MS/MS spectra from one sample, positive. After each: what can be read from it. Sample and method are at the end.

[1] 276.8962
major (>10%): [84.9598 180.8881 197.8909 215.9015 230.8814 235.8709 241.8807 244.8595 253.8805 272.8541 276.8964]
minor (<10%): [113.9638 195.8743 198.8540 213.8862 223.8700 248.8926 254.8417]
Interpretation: Reads as inorganic or metal-containing ion. RT = 8.5 min

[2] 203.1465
major (>10%): [69.0703 [C5H9+] 71.0859 [C5H11+] 77.0058 [C2H5OS+] 83.0857 [C6H11+] 97.1013 [C7H13+] 203.1467 [C11H23OS+ precursor]]
minor (<10%): [55.0548 [C4H7+] 57.0704 [C4H9+] 60.0449 62.9903 [CH3OS+] 67.0545 [C5H7+] 73.0110 [C3H5S+] 81.0700 [C6H9+] 84.9600 85.0641 [C5H9O+] 85.1013 [C6H13+] 89.9639 91.0213 [C3H7OS+] 95.0857 [C7H11+] 101.0417 [C5H9S+] 102.9705 105.0369 [C4H9OS+ (loss of C7H14)] 109.1016 [C8H13+ (loss of C3H10OS)] 111.1169 [C8H15+ (loss of C3H8OS)] 115.9792 131.9743 133.9741 139.9812 146.9616 159.9697 160.8039 161.0969 161.9698 162.0074]
Interpretation: Ion C11H23OS+, likely [M+H]+ of C11H22OS; structure open. RT = 8.5 min

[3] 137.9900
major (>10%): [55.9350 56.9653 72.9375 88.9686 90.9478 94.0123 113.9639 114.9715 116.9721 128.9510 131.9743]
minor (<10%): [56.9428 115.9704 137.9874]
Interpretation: Reads as inorganic or metal-containing ion. RT = 8.5 min

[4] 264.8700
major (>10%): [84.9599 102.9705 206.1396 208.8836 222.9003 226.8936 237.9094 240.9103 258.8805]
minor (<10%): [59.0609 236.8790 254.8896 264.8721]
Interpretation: Reads as inorganic or metal-containing ion. RT = 8.5 min

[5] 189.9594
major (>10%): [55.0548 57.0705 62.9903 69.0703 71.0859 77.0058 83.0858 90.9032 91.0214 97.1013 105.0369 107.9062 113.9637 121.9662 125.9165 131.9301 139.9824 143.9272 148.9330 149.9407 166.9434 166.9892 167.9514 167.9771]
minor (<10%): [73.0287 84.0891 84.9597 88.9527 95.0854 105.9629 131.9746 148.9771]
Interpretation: Reads as inorganic or metal-containing ion. A better scan would help confirm this. RT = 8.6 min

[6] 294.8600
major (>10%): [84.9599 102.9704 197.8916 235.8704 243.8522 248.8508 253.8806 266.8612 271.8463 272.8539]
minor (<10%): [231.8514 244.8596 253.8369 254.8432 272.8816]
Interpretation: Reads as inorganic or metal-containing ion. RT = 8.6 min

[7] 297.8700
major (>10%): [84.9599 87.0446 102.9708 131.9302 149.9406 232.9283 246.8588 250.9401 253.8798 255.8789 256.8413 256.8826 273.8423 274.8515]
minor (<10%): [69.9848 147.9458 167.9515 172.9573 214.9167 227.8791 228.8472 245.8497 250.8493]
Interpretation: Reads as inorganic or metal-containing ion. RT = 8.6 min

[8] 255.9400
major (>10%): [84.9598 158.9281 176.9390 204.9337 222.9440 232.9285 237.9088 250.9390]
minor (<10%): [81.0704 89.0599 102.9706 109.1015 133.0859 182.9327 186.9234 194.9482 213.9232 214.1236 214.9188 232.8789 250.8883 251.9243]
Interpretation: Reads as inorganic or metal-containing ion. RT = 8.6 min

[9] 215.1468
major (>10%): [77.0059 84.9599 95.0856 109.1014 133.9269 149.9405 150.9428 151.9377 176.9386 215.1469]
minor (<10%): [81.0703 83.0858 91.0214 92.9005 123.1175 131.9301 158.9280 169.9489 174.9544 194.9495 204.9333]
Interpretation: Ion formula probably C12H23OS+. The call may need more than this one scan. Much of the strong signal is not assigned to this ion. RT = 8.6 min

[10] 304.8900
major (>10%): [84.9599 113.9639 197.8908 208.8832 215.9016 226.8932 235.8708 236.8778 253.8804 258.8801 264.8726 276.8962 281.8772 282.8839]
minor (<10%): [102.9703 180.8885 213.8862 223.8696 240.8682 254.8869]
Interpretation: Reads as inorganic or metal-containing ion. RT = 8.6 min

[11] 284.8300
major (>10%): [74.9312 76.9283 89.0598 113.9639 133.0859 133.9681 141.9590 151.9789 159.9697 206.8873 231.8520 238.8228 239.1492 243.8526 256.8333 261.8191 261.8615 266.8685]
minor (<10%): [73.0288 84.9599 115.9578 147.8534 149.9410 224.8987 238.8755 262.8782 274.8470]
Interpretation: Reads as inorganic or metal-containing ion. RT = 8.6 min

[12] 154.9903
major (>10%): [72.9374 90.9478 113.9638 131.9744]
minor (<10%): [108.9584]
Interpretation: Reads as inorganic or metal-containing ion. RT = 8.6 min

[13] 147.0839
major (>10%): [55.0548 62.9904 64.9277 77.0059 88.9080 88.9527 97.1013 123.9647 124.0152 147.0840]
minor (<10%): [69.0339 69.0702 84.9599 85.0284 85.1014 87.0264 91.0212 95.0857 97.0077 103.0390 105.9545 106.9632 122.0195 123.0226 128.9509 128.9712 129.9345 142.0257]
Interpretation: Ion C7H15OS+, likely [M+H]+ of C7H14OS; structure open. RT = 8.6 min

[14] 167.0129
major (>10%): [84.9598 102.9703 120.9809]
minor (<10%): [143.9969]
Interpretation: Reads as inorganic or metal-containing ion. RT = 8.6 min

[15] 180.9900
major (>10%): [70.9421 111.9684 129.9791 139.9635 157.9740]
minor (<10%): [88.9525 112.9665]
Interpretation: Reads as inorganic or metal-containing ion. RT = 8.7 min

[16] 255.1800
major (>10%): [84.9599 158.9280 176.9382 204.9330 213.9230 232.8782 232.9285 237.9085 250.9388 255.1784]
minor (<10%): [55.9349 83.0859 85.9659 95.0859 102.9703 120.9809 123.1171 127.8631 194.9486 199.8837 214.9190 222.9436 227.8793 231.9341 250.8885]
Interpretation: Fragments with one fitting formula: 123.1171 C9H15+, 95.0859 C7H11+, 83.0859 C6H11+. No formula scored well. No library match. RT = 8.7 min

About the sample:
Source given for the study: environmental samples
Acquired on: Q Exactive
Preparation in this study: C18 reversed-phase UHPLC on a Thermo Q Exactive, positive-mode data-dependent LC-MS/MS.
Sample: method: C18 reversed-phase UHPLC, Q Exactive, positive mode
Study: EMP 500 Metabolomics
Tags: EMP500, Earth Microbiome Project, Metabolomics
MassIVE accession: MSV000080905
